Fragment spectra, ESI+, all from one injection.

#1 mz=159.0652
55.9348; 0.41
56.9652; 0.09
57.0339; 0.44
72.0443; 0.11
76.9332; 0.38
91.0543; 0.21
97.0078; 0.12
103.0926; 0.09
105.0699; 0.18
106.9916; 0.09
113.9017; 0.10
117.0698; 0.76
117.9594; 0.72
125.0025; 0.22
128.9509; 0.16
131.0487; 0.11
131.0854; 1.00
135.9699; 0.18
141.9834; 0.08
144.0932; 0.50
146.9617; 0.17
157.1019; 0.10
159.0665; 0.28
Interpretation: Best ion formula, uncertain: C7H11O4+. A better scan would help confirm this. tR 248 s.

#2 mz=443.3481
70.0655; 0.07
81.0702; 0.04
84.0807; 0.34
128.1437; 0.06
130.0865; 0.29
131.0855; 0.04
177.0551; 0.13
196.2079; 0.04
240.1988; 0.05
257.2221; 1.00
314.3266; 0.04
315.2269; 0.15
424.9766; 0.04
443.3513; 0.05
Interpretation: Ion C24H47N2O5+, likely [M+H]+ of C24H46N2O5; structure open. A better scan would help confirm this. Estimated probability 0.72. tR 246 s.
Peak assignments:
  m/z 70.0655 C4H8N+
  m/z 84.0807 C5H10N+
  m/z 128.1437 C8H18N+
  m/z 130.0865 C6H12NO2+
  m/z 177.0551 C10H9O3+
  m/z 257.2221 C14H29N2O2+
  m/z 315.2269 C16H31N2O4+
  m/z 443.3513 C24H47N2O5+ precursor

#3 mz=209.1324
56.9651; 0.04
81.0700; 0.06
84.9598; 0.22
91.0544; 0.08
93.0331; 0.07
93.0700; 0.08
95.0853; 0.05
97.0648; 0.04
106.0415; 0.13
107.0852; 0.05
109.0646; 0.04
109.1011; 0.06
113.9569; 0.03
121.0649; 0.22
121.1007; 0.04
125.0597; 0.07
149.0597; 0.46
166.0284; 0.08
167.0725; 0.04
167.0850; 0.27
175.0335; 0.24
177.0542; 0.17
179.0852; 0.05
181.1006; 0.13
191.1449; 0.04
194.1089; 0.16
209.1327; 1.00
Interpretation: Best ion formula, uncertain: C16H17+. A better scan would help confirm this. tR 248 s.

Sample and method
Organism: Mus musculus
MS platform: Q Exactive
Method: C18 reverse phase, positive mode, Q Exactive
Strain: C57BL/6N
Material: stool
Treatment: MV
Latitude and longitude as deposited: 42.06 N, 87.67 W
Sleep: sleep deprivation
Extract: methanol-water (1:1)
Time: surgery
Dataset: ONR Primary - Stool
Tags: sleep, GNPS, ONR, Stool, Metabolomics
Accession: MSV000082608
